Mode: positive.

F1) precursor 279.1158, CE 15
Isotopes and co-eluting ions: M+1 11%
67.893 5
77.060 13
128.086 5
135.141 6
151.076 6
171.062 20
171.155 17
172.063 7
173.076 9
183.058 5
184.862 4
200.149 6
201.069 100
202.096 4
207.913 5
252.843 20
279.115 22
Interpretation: Losses from the precursor: C6H6 to 201.069. No confident formula. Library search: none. It comes off at 12.2 min.

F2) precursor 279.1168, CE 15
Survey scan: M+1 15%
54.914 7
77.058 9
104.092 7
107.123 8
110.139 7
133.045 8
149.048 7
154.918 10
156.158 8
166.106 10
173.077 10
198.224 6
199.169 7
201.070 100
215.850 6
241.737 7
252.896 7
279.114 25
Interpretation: Losses from the precursor: C6H6 to 201.070. No confident formula. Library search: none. It comes off at 12.3 min.

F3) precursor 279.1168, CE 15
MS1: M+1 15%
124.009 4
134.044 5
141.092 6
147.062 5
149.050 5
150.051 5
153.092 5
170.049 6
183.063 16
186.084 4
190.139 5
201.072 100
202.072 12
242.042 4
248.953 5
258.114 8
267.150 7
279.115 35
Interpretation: Losses from the precursor: C6H6 to 201.072. No confident formula. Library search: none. It comes off at 12.3 min.

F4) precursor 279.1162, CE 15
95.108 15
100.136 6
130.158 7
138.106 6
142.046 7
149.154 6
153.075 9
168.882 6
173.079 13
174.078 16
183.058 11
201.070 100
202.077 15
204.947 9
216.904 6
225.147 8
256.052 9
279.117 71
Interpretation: Best ion formula, uncertain: C22H15+. It comes off at 12.5 min.
Assigned peaks: 201.070 = C16H9+ (C6H6 lost); 279.117 = precursor

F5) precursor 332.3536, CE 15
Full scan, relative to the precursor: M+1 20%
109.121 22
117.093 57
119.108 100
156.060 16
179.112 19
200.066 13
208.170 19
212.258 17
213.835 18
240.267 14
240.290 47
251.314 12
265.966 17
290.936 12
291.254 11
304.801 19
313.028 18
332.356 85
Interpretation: No confident formula. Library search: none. It comes off at 12.5 min.

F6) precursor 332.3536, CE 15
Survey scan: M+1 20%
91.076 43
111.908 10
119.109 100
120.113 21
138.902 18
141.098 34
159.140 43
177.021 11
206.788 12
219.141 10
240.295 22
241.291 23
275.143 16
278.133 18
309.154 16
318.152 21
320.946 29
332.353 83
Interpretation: Losses from the precursor: C3H9NO2 to 241.291. No confident formula. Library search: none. It comes off at 12.5 min.

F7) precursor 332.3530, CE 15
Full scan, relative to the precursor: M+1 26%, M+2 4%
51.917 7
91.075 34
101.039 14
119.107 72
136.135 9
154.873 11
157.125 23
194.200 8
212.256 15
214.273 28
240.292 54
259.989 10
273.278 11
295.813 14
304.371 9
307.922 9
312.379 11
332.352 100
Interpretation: Losses from the precursor: C3H9N to 273.278. No confident formula. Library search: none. It comes off at 12.7 min.

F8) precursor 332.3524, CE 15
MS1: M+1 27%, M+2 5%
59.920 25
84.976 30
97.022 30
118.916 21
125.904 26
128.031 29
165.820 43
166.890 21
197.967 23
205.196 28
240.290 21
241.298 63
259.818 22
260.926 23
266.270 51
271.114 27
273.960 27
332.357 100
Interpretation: No confident formula. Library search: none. It comes off at 12.9 min.

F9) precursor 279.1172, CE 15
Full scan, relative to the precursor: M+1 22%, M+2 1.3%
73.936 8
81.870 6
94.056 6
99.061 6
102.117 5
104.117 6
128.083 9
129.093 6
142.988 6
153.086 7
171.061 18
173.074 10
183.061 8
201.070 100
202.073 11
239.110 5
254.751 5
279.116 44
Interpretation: Losses from the precursor: C6H6 to 201.070. No confident formula. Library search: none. It comes off at 12.9 min.

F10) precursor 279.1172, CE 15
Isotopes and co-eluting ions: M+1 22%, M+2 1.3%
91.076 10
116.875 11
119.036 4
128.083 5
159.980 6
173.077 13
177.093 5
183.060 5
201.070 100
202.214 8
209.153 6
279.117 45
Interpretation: Losses from the precursor: C6H6 to 201.070. No confident formula. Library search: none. It comes off at 12.9 min.

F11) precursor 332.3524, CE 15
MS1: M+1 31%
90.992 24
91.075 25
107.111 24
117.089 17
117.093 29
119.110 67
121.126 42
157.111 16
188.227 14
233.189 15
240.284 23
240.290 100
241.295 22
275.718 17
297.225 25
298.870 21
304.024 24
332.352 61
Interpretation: No confident formula. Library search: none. It comes off at 13.0 min.

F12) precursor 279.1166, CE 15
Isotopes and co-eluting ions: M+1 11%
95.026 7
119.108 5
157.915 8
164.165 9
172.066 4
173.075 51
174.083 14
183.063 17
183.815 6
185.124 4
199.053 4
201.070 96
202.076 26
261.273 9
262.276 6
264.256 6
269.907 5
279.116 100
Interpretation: Losses from the precursor: C6H6 to 201.070. No confident formula. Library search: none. It comes off at 13.0 min.

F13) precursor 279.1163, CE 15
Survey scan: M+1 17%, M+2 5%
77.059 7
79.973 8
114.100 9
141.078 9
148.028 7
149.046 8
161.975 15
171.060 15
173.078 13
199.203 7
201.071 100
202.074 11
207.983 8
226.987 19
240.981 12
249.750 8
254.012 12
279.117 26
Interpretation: Losses from the precursor: C6H6 to 201.071. Candidate ion formulas, none certain: C14H19N2O2S+ (58% of fragment height). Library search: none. It comes off at 13.2 min.

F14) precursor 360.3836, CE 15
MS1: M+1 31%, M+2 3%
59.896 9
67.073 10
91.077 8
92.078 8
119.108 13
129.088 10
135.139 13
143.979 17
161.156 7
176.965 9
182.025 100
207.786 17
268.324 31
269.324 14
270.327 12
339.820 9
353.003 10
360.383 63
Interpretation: No confident formula. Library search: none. It comes off at 13.5 min.

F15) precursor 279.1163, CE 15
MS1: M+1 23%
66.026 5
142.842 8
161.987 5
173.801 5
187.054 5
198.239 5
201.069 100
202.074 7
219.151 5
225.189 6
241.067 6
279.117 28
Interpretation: Losses from the precursor: C6H6 to 201.069. Candidate ion formulas, none certain: C14H19N2O2S+ (45% of fragment height). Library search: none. It comes off at 13.5 min.

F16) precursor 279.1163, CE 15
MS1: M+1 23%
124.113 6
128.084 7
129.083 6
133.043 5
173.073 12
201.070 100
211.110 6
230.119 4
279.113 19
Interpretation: Losses from the precursor: C6H6 to 201.070. Candidate ion formulas, none certain: C14H19N2O2S+ (65% of fragment height). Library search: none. It comes off at 13.5 min.

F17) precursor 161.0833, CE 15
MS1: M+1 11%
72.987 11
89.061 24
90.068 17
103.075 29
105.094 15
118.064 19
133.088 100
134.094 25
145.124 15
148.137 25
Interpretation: Losses from the precursor: CO to 133.088. No confident formula. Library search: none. It comes off at 13.6 min.

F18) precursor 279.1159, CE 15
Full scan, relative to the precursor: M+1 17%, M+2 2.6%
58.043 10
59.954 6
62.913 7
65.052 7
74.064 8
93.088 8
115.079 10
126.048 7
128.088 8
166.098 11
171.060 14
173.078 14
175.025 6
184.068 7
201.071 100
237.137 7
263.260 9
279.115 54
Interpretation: Losses from the precursor: C6H6 to 201.071. No confident formula. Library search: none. It comes off at 13.7 min.

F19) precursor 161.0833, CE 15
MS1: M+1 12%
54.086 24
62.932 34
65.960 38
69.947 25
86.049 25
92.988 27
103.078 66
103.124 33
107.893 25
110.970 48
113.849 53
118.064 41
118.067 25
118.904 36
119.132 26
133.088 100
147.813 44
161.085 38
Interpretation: Losses from the precursor: CO to 133.088. No confident formula. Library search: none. It comes off at 13.7 min.

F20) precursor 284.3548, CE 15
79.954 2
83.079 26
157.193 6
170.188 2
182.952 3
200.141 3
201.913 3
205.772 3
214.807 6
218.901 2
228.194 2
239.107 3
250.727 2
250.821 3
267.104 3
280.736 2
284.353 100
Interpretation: No confident formula. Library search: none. It comes off at 13.8 min.

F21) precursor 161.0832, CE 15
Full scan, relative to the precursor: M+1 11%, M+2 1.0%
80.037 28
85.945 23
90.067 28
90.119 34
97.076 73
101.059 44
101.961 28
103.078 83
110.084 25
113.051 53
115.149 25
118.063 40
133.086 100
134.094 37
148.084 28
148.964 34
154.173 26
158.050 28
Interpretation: No confident formula. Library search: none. It comes off at 13.9 min.

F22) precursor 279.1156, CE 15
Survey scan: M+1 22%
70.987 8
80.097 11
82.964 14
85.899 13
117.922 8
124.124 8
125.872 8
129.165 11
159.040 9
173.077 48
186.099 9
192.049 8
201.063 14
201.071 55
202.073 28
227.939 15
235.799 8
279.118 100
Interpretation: No confident formula. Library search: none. It comes off at 14.2 min.

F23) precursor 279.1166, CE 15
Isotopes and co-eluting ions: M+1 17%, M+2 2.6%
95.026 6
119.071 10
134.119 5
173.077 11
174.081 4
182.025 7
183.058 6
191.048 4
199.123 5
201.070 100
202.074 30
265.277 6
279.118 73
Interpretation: Losses from the precursor: C6H6 to 201.070. Candidate ion formulas, none certain: C14H19N2O2S+ (65% of fragment height). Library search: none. It comes off at 14.4 min.

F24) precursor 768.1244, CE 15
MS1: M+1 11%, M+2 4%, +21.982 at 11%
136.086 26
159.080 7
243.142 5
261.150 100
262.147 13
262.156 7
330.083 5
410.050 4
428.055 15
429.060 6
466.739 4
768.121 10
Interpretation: Tentatively Coenzyme a, CC(C)(COP(=O)(O)OP(=O)(O)OCC1OC(n2cnc3c(N)ncnc32)C(O)C1OP(=O)(O)O)C(O)C(=O)NCCC(=O)NCCS (C21H36N7O16P3S, [M+H]+). A better scan would help confirm this. It comes off at 14.5 min.
Chance of each structure for C21H36N7O16P3S [M+H]+: Coenzyme a, CC(C)(COP(=O)(O)OP(=O)(O)OCC1OC(n2cnc3c(N)ncnc32)C(O)C1OP(=O)(O)O)C(O)C(=O)NCCC(=O)NCCS: 0.51; CC(C)(CC(O)C(=O)NCCC(=O)NCCS)OP(=O)(O)OP(=O)(O)OCC1OC(n2cnc3c(N)ncnc32)C(O)C1OP(=O)(O)O: 0.12; CC(C)(COP(=O)(O)OP(=O)(O)OCC1OC(n2cnc3c(N)ncnc32)C(OP(=O)(O)O)C1O)C(O)C(=O)NCCC(=O)NCCS: 0.10; CC(C)(COP(=O)(OCC1OC(n2cnc3c(N)ncnc32)C(O)C1OP(=O)(O)O)OP(=O)(O)O)C(O)C(=O)NCCC(=O)NCCS: 0.04; other: 0.23
Assigned peaks: 136.086 = C7H10N3+; 768.121 = precursor

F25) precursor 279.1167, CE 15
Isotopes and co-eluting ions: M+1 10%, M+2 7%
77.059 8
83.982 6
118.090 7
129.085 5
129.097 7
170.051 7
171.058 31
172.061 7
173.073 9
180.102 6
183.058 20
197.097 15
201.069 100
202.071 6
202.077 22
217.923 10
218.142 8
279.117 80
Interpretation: Losses from the precursor: C6H6 to 201.069. Candidate ion formulas, none certain: C14H19N2O2S+ (77% of fragment height). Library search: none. It comes off at 14.6 min.

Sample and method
Mass spectrometer: Waters SYNAPT G2-S
